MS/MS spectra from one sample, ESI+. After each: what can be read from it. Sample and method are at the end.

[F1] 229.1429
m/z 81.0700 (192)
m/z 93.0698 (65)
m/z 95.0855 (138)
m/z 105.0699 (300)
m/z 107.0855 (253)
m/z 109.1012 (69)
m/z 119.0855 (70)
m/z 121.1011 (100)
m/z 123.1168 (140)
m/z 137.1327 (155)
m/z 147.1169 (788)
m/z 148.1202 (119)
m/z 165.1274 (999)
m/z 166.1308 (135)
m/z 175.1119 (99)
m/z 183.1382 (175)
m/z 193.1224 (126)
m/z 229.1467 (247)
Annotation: Precursor loses 2 H2O to 193.1224, CH2O2 to 183.1382, CH2O2 + H2O to 165.1274. Tentatively the lipid FA 12:2;O2 (C12H20O4, [M+H]+). (p = 0.53). RT 3.7 min.

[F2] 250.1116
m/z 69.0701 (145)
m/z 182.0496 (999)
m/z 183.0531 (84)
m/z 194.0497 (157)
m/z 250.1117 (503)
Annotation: Precursor loses C4H8 to 194.0497, C5H8 to 182.0496. [M+H]+ of C11H15N5S; best candidate, uncertain: N-(3-methylbut-2-enyl)-2-methylsulfanyl-7H-purin-6-amine, CSc1nc(NCC=C(C)C)c2[nH]cnc2n1. Class: Imidazopyrimidines. (p = 0.68). RT 3.7 min.
Chance of each structure for C11H15N5S [M+H]+: 68% N-(3-methylbut-2-enyl)-2-methylsulfanyl-7H-purin-6-amine, CSc1nc(NCC=C(C)C)c2[nH]cnc2n1 | 32% none of these

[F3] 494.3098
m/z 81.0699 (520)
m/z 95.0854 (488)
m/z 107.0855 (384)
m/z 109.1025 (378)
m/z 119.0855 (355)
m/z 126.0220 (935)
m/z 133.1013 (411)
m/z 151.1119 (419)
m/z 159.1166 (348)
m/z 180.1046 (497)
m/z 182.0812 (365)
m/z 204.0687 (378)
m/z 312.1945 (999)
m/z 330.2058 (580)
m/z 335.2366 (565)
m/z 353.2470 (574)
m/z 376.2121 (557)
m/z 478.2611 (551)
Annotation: Tentative composition C27H44NO7+. A better scan would help confirm this. (p = 0.71). RT 3.7 min.

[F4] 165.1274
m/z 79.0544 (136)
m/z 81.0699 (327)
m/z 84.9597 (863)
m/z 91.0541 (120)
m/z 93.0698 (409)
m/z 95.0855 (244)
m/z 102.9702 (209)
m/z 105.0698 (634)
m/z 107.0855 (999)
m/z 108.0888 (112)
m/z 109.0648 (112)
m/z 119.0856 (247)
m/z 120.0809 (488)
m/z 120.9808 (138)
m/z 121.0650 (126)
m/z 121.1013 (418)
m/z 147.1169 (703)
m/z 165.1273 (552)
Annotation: Precursor loses H2O to 147.1169, C2H6O to 119.0856, C4H8 to 109.0648. Small ions: 147.1169 C11H15+, 121.1013 C9H13+, 120.0809 C8H10N+, 107.0855 C8H11+, 105.0698 C8H9+. RT 3.7 min.

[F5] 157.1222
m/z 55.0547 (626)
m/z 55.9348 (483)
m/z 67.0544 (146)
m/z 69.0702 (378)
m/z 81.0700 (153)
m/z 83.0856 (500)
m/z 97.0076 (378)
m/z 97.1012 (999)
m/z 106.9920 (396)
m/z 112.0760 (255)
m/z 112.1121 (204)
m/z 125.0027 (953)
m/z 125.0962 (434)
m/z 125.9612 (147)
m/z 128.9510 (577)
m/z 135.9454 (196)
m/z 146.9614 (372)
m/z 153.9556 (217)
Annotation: Precursor loses CH4O to 125.0962, C2H4O2 to 97.1012. Small ions: 112.1121 C7H14N+, 97.1012 C7H13+, 83.0856 C6H11+, 69.0702 C5H9+, 55.0547 C4H7+. RT 3.7 min.

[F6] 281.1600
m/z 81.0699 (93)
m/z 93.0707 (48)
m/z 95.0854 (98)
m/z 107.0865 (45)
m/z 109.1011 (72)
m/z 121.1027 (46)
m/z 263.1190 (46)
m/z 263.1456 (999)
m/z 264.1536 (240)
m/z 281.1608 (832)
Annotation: Tentative composition C12H26NO4S+. The selected precursor is its M+1 isotope peak. RT 3.7 min.

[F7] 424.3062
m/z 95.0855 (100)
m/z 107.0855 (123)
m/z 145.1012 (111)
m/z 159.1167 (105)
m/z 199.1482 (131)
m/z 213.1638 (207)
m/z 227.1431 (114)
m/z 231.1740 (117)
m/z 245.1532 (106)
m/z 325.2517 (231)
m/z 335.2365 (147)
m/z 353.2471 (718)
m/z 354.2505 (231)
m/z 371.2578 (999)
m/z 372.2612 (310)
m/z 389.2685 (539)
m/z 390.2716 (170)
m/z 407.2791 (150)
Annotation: Precursor loses NH3 to 407.2791, H2O + NH3 to 389.2685. Likely 3-alpha-7-beta-12-keto, CC(CCC(=O)O)C1CCC2C3C(O)CC4CC(O)CCC4(C)C3CC(=O)C12C or a close isomer (C24H38O5, [M+NH4]+). Class: Steroids and steroid derivatives. (p = 0.85). RT 3.7 min.
Chance of each structure for C24H38O5 [M+NH4]+: 47% 3-alpha-7-beta-12-keto, CC(CCC(=O)O)C1CCC2C3C(O)CC4CC(O)CCC4(C)C3CC(=O)C12C | 5% CC(CCC(=O)O)C1CCC2C3C(=O)C(O)C4CC(O)CCC4(C)C3CCC12C | 4% 3alpha,12beta-Dihydroxy-11-oxo-5beta-cholan-24-oic Acid, CC(CCC(=O)O)C1CCC2C3CCC4CC(O)CCC4(C)C3C(=O)C(O)C12C | 3% CC(CCC(=O)O)C1CCC2C3OC(=O)CC4CC(O)CCC4(C)C3CCC12C | 3% CC(CCC(=O)O)C1CC(=O)C2C3CCC4CC(O)CCC4(C)C3CC(O)C12C | 38% none of these

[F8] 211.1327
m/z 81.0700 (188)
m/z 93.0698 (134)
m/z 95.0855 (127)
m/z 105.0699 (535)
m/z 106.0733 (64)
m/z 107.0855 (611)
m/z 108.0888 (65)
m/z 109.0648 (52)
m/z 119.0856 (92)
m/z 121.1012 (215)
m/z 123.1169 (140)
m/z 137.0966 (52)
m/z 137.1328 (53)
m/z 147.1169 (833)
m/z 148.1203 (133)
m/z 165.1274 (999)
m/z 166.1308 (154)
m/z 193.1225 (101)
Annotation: Precursor loses H2O to 193.1225, CH2O2 to 165.1274, CH2O2 + H2O to 147.1169. Assigned ions: 165.1274 C11H17O+, 147.1169 C11H15+, 121.1012 C9H13+, 107.0855 C8H11+, 105.0699 C8H9+, 81.0700 C6H9+. Ion C12H19O3+, likely [M+H]+ of C12H18O3; structure open. (p = 0.76). RT 3.7 min.

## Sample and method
Sample origin: Mus musculus
Acquired on: Q-Exactive
Preparation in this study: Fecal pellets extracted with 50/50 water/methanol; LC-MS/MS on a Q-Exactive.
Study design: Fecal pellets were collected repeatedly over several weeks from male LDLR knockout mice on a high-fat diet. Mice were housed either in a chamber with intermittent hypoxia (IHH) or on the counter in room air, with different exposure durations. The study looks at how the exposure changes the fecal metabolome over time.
This injection: setting: On counter; material: feces; time: collection 1; treatment: room air control; dose: 4 weeks; latitude and longitude as deposited: 32.84 N, 117.26 W; extract: 50/50 water/methanol; genotype: LDLR knockout; cage: 11; medium: high-fat diet
Study: Mouse Fecal Metabolites
